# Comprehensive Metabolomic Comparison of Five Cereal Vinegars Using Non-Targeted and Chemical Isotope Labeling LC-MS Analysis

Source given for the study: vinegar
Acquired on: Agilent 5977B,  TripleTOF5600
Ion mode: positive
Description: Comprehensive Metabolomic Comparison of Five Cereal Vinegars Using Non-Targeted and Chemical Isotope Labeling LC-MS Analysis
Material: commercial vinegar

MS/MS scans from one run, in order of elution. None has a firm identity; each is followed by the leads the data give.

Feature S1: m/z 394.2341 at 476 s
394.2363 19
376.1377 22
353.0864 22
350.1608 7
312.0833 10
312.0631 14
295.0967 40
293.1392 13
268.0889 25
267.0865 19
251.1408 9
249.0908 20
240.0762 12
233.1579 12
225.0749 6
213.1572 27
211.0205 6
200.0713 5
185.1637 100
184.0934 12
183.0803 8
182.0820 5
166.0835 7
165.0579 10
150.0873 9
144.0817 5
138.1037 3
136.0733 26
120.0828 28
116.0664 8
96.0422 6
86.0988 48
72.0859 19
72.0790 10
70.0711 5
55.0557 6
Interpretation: Ion formula probably C20H32N3O5+.

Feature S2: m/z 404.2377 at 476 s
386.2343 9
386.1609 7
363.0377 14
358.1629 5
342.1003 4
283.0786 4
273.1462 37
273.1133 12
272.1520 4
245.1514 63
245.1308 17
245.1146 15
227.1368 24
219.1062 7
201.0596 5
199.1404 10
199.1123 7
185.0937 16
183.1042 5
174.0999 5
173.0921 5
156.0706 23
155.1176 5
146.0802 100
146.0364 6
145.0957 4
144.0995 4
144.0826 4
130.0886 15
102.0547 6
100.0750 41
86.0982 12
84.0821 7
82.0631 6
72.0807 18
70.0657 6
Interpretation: Small ions: 146.0802 C6H12NO3+, 102.0547 C4H8NO2+, 84.0821 C5H10N+, 72.0807 C4H10N+, 70.0657 C4H8N+.

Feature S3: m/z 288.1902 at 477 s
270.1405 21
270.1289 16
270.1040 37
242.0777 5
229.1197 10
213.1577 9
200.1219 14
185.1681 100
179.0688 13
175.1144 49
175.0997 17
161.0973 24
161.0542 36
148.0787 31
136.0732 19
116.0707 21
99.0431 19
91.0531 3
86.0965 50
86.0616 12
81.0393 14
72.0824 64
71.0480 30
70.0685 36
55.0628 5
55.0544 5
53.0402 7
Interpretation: Small ions: 116.0707 C5H10NO2+, 86.0965 C5H12N+. Commonly read as 86.0965 (leucine or isoleucine immonium), though other structures fit.

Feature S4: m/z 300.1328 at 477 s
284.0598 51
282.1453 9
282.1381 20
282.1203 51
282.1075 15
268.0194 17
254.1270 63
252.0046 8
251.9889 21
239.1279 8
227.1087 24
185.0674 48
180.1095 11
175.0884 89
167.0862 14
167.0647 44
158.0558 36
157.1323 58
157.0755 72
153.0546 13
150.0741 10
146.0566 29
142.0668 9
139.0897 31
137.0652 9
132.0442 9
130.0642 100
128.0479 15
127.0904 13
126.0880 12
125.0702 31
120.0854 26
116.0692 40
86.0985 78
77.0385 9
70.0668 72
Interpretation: Mass differences fit CH2O2 to 254.1270. Small ions: 77.0385 C6H5+.

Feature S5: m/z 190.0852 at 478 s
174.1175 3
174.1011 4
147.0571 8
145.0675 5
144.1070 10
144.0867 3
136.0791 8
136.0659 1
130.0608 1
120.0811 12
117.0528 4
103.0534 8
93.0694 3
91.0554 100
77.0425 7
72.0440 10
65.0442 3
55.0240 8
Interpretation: C11H12NO2+; most likely C11H11NO2 as [M+H]+. No structure assigned. A better scan would help confirm this.
Peaks: 72.0440 C3H6NO+ loss of C8H6O | 91.0554 C7H7+ loss of C4H5NO2 | 103.0534 C8H7+ loss of C3H5NO2 | 120.0811 C8H10N+ loss of C3H2O2

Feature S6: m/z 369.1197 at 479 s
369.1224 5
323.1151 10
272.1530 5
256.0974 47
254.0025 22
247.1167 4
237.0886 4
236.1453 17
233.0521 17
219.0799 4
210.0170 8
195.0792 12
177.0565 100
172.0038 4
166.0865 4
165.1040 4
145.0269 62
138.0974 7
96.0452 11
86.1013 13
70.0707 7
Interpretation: Mass differences fit CH2O2 to 323.1151. Small ions: 96.0452 C5H6NO+.

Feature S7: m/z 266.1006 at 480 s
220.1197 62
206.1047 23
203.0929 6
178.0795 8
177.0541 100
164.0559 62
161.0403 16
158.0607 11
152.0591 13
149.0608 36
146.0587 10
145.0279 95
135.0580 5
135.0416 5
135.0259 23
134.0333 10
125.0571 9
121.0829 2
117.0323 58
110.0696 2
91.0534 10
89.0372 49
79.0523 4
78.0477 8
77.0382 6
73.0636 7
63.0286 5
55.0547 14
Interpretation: C13H16NO5+; most likely C13H15NO5 as [M+H]+. No structure assigned.
Peaks: 55.0547 C4H7+ | 73.0636 C4H9O+ loss of C9H7NO4 | 77.0382 C6H5+ loss of C7H11NO5 | 91.0534 C7H7+ loss of C6H9NO5 | 117.0323 C8H5O+ loss of C5H11NO4 | 145.0279 C9H5O2+ loss of C4H11NO3 | 149.0608 C9H9O2+ loss of C4H7NO3 | 158.0607 C10H8NO+ loss of C3H8O4 | 164.0559 C5H10NO5+ loss of C8H6 | 177.0541 C10H9O3+ loss of C3H7NO2

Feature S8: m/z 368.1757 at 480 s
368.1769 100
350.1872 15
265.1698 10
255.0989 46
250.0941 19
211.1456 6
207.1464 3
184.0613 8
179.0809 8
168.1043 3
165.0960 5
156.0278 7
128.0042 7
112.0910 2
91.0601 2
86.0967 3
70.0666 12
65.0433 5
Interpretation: Ion formula probably C15H27N3NaO6+. This ion alone may not settle the call.
Peaks: 86.0967 C5H12N+ | 156.0278 C4H7NNaO4+ | 179.0809 C9H11N2O2+ loss of C6H16NNaO4 | 184.0613 C8H10NO4+ loss of C7H17N2NaO2 | 207.1464 C10H20N2NaO+ loss of C5H7NO5 | 368.1769 precursor

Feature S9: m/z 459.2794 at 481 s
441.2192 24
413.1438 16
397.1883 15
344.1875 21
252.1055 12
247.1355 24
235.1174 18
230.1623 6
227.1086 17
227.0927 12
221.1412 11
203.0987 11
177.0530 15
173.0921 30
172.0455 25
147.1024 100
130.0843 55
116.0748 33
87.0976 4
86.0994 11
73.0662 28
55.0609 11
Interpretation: Ion formula probably C20H43O11+. A better scan would help confirm this.

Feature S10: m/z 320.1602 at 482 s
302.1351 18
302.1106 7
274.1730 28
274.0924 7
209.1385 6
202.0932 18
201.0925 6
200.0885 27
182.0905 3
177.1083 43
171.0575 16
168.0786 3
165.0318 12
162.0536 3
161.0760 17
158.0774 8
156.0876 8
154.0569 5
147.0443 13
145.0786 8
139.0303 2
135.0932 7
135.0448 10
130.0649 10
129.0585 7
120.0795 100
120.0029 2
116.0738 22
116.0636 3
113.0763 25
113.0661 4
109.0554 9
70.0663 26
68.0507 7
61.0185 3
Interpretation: Small ions: 130.0649 C9H8N+, 70.0663 C4H8N+, 68.0507 C4H6N+. Commonly read as 70.0663 (proline immonium), though other structures fit.

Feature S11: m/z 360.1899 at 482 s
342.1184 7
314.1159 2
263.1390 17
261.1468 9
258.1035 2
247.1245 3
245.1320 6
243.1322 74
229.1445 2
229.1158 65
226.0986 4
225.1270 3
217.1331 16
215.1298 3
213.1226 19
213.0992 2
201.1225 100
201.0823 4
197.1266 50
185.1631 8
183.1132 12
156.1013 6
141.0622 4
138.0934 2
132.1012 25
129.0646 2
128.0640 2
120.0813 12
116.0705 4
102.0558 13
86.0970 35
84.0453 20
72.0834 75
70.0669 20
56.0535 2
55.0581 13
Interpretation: Tentatively Pro-Pro-Phe, O=C(O)C(Cc1ccccc1)NC(=O)C1CCCN1C(=O)C1CCCN1 or a related isomer (C19H25N3O4, [M+H]+). Likely class: Polypeptides. A better scan would help confirm this.
Candidates for C19H25N3O4 [M+H]+, with the chance of each: Pro-Pro-Phe, O=C(O)C(Cc1ccccc1)NC(=O)C1CCCN1C(=O)C1CCCN1, p=0.36 | not listed, p=0.64
Peaks: 84.0453 C4H6NO+ | 86.0970 C5H12N+ | 102.0558 C4H8NO2+ | 120.0813 C8H10N+ | 132.1012 C6H14NO2+ | 156.1013 C8H14NO2+ | 183.1132 C9H15N2O2+ loss of C10H11NO2 | 201.1225 C9H17N2O3+ loss of C10H9NO | 213.1226 C10H17N2O3+ loss of C9H9NO | 217.1331 C13H17N2O+ loss of C6H9NO3 | 243.1322 C11H19N2O4+ loss of C8H7N | 263.1390 C14H19N2O3+ loss of C5H7NO

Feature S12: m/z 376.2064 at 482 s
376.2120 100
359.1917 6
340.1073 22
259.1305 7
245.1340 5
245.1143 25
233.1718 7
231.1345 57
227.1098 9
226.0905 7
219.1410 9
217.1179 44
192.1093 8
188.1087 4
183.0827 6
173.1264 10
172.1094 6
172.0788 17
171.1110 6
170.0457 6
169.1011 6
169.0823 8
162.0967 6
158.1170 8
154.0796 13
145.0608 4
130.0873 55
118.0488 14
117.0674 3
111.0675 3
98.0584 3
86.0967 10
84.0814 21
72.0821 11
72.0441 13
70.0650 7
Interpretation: Mass differences fit C8H13NO5 to 173.1264. Small ions: 169.1011 C13H13+, 130.0873 C6H12NO2+, 118.0488 C4H8NO3+, 86.0967 C5H12N+, 84.0814 C5H10N+, 72.0821 C4H10N+, 72.0441 C3H6NO+, 70.0650 C4H8N+. Commonly read as 86.0967 (leucine or isoleucine immonium), 84.0814 (lysine or pipecolate immonium), though other structures fit. Formula candidates: C18H35NO3PS+, score 0.25; C16H30N3O7+, score 0.12.

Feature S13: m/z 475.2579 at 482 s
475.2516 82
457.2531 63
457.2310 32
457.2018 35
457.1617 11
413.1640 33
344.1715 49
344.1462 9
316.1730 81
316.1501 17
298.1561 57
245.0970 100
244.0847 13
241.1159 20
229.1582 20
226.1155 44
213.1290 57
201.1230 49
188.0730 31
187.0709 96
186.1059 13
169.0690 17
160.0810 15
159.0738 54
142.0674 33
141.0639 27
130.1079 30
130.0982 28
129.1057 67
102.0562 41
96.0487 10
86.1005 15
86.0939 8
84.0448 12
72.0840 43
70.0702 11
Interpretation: C20H36N5O8+; most likely C20H35N5O8 as [M+H]+. No structure assigned. What was isolated is the M+1 isotope of that ion.

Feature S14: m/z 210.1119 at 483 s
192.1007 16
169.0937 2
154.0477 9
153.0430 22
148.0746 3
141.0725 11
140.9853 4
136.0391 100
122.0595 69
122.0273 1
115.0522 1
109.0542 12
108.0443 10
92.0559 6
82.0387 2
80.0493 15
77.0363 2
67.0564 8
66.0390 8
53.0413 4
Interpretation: Mass differences fit H2O to 192.1007. Formula candidates: C11H16NO3+, score 0.93. The first would be C11H15NO3 as [M+H]+. If C11H16NO3+: main product ions: 192.1007 C11H14NO2+, 136.0391 C7H6NO2+, 122.0595 C7H8NO+, 108.0443 C6H6NO+, 80.0493 C5H6N+. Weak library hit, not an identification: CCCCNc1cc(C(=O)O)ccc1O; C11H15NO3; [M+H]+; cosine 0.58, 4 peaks.

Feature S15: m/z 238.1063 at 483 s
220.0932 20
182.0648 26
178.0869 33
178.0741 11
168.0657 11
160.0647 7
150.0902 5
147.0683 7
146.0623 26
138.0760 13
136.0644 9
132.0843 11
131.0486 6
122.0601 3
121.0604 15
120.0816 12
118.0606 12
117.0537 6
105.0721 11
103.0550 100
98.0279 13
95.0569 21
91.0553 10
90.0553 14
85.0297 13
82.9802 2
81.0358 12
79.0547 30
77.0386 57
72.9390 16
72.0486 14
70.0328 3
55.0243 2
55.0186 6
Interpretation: C12H16NO4+; most likely C12H15NO4 as [M+H]+. No structure assigned.
Peaks: 55.0186 C3H3O+ loss of C9H13NO3 | 77.0386 C6H5+ loss of C6H11NO4 | 79.0547 C6H7+ loss of C6H9NO4 | 85.0297 C4H5O2+ loss of C8H11NO2 | 90.0553 C3H8NO2+ loss of C9H8O2 | 91.0553 C7H7+ loss of C5H9NO4 | 103.0550 C8H7+ loss of C4H9NO4 | 117.0537 C5H9O3+ loss of C7H7NO | 120.0816 C8H10N+ loss of C4H6O4 | 131.0486 C9H7O+ loss of C3H9NO3 | 138.0760 C4H12NO4+ loss of C8H4 | 150.0902 C9H12NO+ loss of C3H4O3 | 168.0657 C8H10NO3+ loss of C4H6O | 178.0869 C10H12NO2+ loss of C2H4O2
